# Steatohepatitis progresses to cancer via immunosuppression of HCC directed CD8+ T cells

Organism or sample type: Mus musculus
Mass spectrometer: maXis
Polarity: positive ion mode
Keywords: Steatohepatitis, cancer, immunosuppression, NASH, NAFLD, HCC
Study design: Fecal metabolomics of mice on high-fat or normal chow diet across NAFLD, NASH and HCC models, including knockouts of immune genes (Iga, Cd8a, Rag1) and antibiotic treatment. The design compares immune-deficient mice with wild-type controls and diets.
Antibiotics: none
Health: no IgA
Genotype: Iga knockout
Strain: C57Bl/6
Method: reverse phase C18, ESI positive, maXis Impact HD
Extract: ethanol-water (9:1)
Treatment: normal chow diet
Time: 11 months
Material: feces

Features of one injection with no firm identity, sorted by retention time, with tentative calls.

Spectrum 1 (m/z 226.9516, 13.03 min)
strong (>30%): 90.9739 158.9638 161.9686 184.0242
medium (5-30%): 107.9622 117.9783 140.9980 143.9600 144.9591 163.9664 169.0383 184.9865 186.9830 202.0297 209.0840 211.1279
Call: Likely inorganic or metal-containing ion.

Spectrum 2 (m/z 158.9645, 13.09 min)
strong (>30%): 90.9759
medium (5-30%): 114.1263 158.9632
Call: Reads as salt cluster ion (C2H2O4Na3+). A better scan would help confirm this.

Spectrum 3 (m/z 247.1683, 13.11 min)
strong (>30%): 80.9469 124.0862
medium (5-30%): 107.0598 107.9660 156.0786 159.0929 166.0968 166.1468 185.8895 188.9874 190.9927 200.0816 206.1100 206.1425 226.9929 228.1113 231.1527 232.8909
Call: Best ion formula, uncertain: C12H19N6+. A better scan would help confirm this.
Peaks: 107.0598: C6H7N2+; 124.0862: C6H10N3+

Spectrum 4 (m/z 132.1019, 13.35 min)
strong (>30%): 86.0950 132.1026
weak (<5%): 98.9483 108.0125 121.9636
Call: Composition C6H14NO2+; not identified further.

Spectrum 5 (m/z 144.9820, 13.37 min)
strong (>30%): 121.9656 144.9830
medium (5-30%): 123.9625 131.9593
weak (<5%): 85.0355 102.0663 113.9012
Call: Likely inorganic or metal-containing ion.

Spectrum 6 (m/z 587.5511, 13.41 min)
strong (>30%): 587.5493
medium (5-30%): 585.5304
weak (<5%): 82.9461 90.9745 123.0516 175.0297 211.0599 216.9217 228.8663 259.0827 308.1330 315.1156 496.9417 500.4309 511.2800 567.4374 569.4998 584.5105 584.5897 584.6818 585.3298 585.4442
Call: Composition C36H72N2NaO2+; not identified further. This ion alone may not settle the call.

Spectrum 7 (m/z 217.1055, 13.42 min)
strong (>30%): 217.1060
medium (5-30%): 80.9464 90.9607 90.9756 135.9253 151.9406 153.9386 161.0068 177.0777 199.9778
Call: Likely inorganic or metal-containing ion.

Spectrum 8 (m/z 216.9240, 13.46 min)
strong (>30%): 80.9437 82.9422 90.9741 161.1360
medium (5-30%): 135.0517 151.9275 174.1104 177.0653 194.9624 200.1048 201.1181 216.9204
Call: Reads as salt cluster ion (C2O2ClF3Na3+).

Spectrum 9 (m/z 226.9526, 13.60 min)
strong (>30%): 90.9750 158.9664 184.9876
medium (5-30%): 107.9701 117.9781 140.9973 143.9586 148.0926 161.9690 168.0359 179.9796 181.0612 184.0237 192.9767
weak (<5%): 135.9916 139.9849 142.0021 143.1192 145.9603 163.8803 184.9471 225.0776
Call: Likely inorganic or metal-containing ion. A better scan would help confirm this.

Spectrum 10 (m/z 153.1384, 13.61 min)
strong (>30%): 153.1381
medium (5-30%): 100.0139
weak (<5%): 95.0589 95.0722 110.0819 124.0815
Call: Best ion formula, uncertain: C9H17N2+. A better scan would help confirm this.

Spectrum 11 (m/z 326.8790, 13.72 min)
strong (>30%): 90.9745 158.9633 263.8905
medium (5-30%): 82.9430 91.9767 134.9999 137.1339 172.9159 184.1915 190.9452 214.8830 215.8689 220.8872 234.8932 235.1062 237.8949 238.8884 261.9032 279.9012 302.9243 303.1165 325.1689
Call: Likely inorganic or metal-containing ion.

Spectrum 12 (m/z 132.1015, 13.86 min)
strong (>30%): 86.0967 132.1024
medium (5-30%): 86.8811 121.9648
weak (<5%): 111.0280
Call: Best ion formula, uncertain: C6H14NO2+.
Peaks: 86.0967: C5H12N+; 132.1024: C6H14NO2+ (precursor)
Chance of each structure for C6H13NO2 [M+H]+: 0.11 Isoleucine, CCC(C)C(N)C(=O)O; 0.89 not listed

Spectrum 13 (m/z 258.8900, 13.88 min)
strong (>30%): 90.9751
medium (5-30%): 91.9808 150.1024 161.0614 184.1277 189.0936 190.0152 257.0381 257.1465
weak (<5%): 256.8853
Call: Reads as salt cluster ion (CH5O4Cl2Na3K+). A better scan would help confirm this.

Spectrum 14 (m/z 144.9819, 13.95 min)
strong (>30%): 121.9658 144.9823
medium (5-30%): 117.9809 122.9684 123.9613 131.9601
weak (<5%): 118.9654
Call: Likely inorganic or metal-containing ion.

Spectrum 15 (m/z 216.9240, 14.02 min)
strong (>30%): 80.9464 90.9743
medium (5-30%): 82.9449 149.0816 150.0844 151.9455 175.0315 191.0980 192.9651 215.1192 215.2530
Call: Reads as salt cluster ion (C2O2ClF3Na3+). A better scan would help confirm this.

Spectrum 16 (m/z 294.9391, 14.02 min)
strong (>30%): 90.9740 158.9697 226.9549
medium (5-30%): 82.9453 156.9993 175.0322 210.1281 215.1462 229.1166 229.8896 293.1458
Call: Reads as salt cluster ion (C4H4O8Na5+). A better scan would help confirm this.

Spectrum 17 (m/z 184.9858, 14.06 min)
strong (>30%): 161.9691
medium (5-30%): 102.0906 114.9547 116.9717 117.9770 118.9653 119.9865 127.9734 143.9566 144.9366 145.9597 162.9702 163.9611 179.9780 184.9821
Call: Likely inorganic or metal-containing ion.

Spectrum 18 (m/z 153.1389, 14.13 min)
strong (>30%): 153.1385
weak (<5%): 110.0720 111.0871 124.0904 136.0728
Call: Best ion formula, uncertain: C9H17N2+.

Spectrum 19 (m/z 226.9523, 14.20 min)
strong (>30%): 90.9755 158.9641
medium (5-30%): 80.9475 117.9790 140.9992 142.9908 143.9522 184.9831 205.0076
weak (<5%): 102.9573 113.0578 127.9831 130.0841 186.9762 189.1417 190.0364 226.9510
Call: Likely inorganic or metal-containing ion.

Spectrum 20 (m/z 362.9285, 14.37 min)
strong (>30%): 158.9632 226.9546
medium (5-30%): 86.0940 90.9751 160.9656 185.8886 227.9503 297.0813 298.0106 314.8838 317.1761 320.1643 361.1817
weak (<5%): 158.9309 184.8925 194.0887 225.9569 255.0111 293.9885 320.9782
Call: Likely inorganic or metal-containing ion.

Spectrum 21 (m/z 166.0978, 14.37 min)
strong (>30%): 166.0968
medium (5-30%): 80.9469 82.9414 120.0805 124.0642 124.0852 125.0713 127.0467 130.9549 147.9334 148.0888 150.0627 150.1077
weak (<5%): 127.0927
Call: Best ion formula, uncertain: C8H12N3O+. A better scan would help confirm this.

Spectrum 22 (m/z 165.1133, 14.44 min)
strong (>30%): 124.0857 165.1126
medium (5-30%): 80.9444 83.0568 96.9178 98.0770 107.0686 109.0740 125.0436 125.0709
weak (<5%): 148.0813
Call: Best ion formula, uncertain: C8H13N4+. A better scan would help confirm this.
